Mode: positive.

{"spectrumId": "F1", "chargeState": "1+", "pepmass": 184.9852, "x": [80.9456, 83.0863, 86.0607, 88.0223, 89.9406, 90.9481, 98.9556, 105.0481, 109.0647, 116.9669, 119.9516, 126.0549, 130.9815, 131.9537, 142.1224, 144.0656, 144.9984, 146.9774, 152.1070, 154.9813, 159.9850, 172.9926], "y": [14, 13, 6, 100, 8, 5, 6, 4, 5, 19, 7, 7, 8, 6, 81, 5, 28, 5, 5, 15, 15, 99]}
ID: Unassigned. It comes off at 208 s. Collision energy 30.

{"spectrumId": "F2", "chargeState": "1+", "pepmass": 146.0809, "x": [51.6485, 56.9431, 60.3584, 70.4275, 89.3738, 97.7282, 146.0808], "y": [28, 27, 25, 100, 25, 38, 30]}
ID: The ion is C6H12NO3+. A better scan would help confirm this. Some main peaks are unassigned, so the spectrum may be mixed. It comes off at 208 s. Collision energy 30.

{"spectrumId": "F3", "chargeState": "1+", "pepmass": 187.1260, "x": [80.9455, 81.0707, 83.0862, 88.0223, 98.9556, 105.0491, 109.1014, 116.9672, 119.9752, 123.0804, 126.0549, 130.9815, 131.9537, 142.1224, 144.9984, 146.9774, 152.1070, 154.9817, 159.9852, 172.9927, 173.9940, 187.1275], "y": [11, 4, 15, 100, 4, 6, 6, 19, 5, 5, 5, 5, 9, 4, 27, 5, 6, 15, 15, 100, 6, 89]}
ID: Ion C9H19N2S+, likely [M+H]+ of C9H18N2S; structure open. It comes off at 201 s. Collision energy 30.

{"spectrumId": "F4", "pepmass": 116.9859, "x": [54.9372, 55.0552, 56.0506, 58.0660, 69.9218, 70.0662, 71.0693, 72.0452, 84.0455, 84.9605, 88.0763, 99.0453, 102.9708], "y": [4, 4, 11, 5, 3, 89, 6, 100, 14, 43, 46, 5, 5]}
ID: Mass differences fit CH4O to 84.9605. It comes off at 204 s. Collision energy 30.

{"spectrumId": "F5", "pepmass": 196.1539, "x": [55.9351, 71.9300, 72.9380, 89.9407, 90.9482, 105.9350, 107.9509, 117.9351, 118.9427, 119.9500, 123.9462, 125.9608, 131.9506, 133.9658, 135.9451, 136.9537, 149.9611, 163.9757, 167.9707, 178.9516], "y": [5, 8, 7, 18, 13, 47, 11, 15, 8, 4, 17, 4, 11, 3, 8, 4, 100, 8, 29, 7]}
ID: Likely inorganic or metal-containing ion. The spectrum may be mixed. It comes off at 205 s. Collision energy 30.

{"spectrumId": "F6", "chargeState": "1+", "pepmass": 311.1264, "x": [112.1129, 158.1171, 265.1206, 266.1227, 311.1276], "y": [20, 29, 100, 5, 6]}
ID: Ion C11H23N2O6S+, likely [M+H]+ of C11H22N2O6S; structure open. It comes off at 198 s. Collision energy 30.

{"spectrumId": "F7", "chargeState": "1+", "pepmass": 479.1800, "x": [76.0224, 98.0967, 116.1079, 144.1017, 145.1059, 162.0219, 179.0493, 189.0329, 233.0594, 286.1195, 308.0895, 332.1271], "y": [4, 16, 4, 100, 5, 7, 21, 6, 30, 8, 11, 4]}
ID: Ion C18H31N4O9S+, likely [M+H]+ of C18H30N4O9S; structure open. It comes off at 208 s. Collision energy 30.
Annotated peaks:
76.0224 C2H6NS+
98.0967 C6H12N+
144.1017 C7H14NO2+
233.0594 C8H13N2O4S+
286.1195 C15H16N3O3+
308.0895 C15H16O7+•

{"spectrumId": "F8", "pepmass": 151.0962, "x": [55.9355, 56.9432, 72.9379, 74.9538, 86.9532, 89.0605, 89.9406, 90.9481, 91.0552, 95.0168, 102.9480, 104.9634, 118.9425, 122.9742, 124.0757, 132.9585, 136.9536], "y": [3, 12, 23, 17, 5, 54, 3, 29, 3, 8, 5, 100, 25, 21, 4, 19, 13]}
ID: Likely inorganic or metal-containing ion. The spectrum may be mixed. It comes off at 203 s. Collision energy 30.

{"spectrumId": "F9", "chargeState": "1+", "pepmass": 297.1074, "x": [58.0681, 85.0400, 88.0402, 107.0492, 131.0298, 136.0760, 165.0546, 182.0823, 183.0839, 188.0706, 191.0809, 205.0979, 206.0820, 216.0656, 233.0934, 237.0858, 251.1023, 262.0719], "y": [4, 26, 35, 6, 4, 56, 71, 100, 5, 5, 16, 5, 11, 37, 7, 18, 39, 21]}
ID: Likely Aspartyltyrosine, NC(CC(=O)O)C(=O)NC(Cc1ccc(O)cc1)C(=O)O or a close isomer (C13H16N2O6, [M+H]+). Likely class: Carboxylic acids and derivatives. It comes off at 208 s. Collision energy 30.
Annotated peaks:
85.0400 C3H5N2O+
88.0402 C3H6NO2+
107.0492 C7H7O+
136.0760 C8H10NO+
165.0546 C9H9O3+
182.0823 C9H12NO3+
188.0706 C11H10NO2+
205.0979 C11H13N2O2+ (C2H4O4 lost)
206.0820 C11H12NO3+ (C2H5NO3 lost)
216.0656 C12H10NO3+ (CH7NO3 lost)
233.0934 C12H13N2O3+ (CH2O2 + H2O lost)
262.0719 C13H12NO5+ (H2O + NH3 lost)
Ranked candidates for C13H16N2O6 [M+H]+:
Aspartyltyrosine, NC(CC(=O)O)C(=O)NC(Cc1ccc(O)cc1)C(=O)O (0.71)
NC(CC(=O)NC(Cc1ccc(O)cc1)C(=O)O)C(=O)O (0.04)
other (0.25)

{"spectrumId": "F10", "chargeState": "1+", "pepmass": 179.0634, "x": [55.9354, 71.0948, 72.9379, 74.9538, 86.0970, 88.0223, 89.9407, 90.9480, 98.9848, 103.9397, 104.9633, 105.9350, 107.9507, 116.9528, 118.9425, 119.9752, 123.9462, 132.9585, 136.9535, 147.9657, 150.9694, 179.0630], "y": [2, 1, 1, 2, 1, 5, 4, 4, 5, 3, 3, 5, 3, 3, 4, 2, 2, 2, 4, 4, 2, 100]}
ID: Likely inorganic or metal-containing ion. It comes off at 202 s. Collision energy 30.

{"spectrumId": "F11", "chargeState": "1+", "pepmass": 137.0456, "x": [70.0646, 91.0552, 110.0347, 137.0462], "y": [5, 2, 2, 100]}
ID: Ion formula probably C5H5N4O+. It comes off at 200 s. Collision energy 30.

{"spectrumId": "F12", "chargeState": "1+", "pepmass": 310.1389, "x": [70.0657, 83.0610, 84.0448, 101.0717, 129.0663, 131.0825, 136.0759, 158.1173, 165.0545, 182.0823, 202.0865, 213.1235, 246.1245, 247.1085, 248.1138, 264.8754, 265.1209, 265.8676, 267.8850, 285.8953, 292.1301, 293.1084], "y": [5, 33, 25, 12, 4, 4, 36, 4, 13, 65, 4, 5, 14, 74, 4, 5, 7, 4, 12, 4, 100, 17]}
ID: Likely Gln-Tyr, NC(=O)CCC(N)C(=O)NC(Cc1ccc(O)cc1)C(=O)O or a close isomer (C14H19N3O5, [M+H]+). Likely class: Carboxylic acids and derivatives. It comes off at 204 s. Collision energy 30.
Annotated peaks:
70.0657 C4H8N+
83.0610 C4H7N2+
84.0448 C4H6NO+
101.0717 C4H9N2O+
136.0759 C8H10NO+
165.0545 C9H9O3+
182.0823 C9H12NO3+
202.0865 C12H12NO2+
213.1235 C10H17N2O3+ (C4H3NO2 lost)
246.1245 C13H16N3O2+ (CH2O2 + H2O lost)
247.1085 C13H15N2O3+ (CH5NO2 lost)
292.1301 C14H18N3O4+ (H2O lost)
Ranked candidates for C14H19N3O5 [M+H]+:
Gln-Tyr, NC(=O)CCC(N)C(=O)NC(Cc1ccc(O)cc1)C(=O)O (0.71)
other (0.29)

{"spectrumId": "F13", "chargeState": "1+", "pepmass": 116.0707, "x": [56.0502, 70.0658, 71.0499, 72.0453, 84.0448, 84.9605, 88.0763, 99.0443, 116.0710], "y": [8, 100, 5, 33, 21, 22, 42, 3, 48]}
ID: Ion C5H10NO2+, likely [M+H]+ of C5H9NO2; structure open. It comes off at 207 s. Collision energy 30.
Annotated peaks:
56.0502 C3H6N+ (C2H4O2 lost)
70.0658 C4H8N+ (CH2O2 lost)
71.0499 C4H7O+ (CH3NO lost)
72.0453 C3H6NO+ (C2H4O lost)
84.0448 C4H6NO+ (CH4O lost)
88.0763 C4H10NO+ (CO lost)
116.0710 C5H10NO2+ (precursor)

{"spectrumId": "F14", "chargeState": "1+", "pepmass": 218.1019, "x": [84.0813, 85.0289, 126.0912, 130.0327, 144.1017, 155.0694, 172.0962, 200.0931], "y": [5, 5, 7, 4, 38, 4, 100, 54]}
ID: Ion C9H16NO5+, likely [M+H]+ of C9H15NO5; structure open. It comes off at 199 s. Collision energy 30.

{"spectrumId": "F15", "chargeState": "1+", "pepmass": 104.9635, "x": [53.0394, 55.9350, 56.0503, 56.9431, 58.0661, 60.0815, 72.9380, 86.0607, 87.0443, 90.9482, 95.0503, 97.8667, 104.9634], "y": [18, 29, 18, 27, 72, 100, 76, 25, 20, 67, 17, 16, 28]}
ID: Reads as iron adduct ion (FeCH5O2+). It comes off at 210 s. Collision energy 30.

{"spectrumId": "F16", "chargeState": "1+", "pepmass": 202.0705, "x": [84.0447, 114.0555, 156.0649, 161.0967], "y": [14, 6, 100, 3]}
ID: Ion formula probably C8H12NO5+. This spectrum alone may not be enough to confirm it. It comes off at 206 s. Collision energy 30.

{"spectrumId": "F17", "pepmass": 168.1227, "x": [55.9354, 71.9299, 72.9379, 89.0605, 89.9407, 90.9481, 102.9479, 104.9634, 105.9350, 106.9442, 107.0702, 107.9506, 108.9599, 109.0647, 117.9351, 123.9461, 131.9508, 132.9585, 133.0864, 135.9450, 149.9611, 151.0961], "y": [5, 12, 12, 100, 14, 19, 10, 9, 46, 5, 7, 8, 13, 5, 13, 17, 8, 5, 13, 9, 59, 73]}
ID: Tentatively Triethylene glycol, OCCOCCOCCO (C6H14O4, [M+NH4]+). Some main peaks are unassigned, so the spectrum may be mixed. It comes off at 204 s. Collision energy 30.

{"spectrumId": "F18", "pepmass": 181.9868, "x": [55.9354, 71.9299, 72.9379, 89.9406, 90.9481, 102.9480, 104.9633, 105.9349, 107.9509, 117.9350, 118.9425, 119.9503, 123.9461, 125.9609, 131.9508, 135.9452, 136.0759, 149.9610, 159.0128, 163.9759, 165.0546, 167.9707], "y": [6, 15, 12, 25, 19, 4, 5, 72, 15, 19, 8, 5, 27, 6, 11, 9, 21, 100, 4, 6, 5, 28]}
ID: Likely inorganic or metal-containing ion. It comes off at 211 s. Collision energy 30.

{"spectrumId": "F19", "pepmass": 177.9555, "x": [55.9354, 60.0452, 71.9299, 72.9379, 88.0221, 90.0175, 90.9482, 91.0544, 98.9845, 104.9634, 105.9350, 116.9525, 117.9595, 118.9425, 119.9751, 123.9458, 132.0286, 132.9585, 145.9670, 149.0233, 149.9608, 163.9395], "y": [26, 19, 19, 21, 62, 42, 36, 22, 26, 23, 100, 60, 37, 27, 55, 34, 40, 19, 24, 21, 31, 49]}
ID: Likely inorganic or metal-containing ion. It comes off at 211 s. Collision energy 30.

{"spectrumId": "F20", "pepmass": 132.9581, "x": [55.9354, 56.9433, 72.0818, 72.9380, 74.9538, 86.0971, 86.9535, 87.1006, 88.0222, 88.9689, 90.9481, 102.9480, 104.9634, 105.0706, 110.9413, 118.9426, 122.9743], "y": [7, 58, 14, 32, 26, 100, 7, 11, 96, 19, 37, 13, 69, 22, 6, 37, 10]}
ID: Likely inorganic or metal-containing ion. It comes off at 200 s. Collision energy 30.

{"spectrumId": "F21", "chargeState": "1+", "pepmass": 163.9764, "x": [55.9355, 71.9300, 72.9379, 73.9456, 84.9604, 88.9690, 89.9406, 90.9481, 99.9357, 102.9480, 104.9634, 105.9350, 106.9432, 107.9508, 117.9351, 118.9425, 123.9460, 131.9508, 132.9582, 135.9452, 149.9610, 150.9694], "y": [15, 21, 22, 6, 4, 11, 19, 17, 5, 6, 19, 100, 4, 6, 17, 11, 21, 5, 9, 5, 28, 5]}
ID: Likely inorganic or metal-containing ion. It comes off at 205 s. Collision energy 30.

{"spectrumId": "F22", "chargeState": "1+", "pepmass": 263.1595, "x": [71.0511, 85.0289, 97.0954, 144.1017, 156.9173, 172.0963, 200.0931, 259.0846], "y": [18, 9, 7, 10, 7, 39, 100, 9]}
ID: Ion formula probably C11H23N2O5+. A better scan would help confirm this. It comes off at 199 s. Collision energy 30.
Annotated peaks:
85.0289 C4H5O2+
144.1017 C7H14NO2+
200.0931 C9H14NO4+ (C2H9NO lost)

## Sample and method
Sample origin: Homo sapiens
Acquired on: Agilent 6545 QTOF
Preparation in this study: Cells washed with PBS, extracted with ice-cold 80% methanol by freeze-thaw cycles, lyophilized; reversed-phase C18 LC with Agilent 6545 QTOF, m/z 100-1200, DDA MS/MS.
Genotype: control (empty vector)
Strain: MDA-MB-231
Extract: 80% methanol
Material: breast cancer cells
Run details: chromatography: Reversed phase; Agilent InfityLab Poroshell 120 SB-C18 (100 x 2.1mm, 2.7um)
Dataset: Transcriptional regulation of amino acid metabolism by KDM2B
